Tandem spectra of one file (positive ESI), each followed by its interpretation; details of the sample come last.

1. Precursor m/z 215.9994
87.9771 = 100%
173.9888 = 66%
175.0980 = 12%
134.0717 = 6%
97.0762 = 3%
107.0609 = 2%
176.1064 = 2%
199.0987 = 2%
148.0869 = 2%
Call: Reads as inorganic or metal-containing ion. A better scan would help confirm this. It comes off at 781 s.

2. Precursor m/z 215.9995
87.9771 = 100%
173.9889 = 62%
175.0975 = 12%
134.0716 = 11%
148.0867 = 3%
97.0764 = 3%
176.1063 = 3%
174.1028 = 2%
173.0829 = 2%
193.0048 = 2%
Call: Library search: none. No formula scored well. Precursor loses C2H2O to 173.9889. It comes off at 769 s.

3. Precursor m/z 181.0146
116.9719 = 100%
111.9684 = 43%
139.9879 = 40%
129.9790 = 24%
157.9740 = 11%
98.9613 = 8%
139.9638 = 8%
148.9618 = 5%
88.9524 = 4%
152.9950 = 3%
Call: Reads as inorganic or metal-containing ion. It comes off at 788 s.

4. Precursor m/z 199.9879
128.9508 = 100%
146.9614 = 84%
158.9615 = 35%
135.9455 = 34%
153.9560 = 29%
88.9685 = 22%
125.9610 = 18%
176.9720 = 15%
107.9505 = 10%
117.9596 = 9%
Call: Reads as inorganic or metal-containing ion. It comes off at 792 s.

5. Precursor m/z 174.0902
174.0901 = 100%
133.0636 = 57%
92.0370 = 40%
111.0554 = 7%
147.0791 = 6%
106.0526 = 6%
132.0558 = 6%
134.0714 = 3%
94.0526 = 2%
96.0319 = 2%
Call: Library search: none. No formula scored well. Precursor loses HCN to 147.0791. Small ions: 134.0714 C7H8N3+, 132.0558 C7H6N3+. It comes off at 769 s.

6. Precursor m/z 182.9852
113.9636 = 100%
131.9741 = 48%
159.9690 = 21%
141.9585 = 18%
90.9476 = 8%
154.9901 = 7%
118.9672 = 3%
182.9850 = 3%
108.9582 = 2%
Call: Reads as inorganic or metal-containing ion. It comes off at 789 s.

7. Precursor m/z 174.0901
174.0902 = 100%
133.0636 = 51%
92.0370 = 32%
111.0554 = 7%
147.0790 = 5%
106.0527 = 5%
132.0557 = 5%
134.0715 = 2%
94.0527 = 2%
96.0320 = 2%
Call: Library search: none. No formula scored well. Precursor loses HCN to 147.0790. Small ions: 132.0557 C7H6N3+. It comes off at 780 s.

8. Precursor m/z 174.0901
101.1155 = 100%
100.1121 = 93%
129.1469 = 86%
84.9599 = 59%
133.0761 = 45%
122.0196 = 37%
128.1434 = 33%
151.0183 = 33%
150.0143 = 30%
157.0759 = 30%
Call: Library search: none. No formula scored well. Small ions: 133.0761 C8H9N2+, 100.1121 C6H14N+. It comes off at 786 s.

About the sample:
Source given for the study: environmental samples
MS platform: Q Exactive
Preparation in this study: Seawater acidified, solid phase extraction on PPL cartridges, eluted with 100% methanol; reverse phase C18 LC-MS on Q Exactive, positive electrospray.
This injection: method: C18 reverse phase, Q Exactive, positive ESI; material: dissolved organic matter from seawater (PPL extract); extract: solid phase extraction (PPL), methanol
Dataset: Lab ETNP 2017 and 2018
Repository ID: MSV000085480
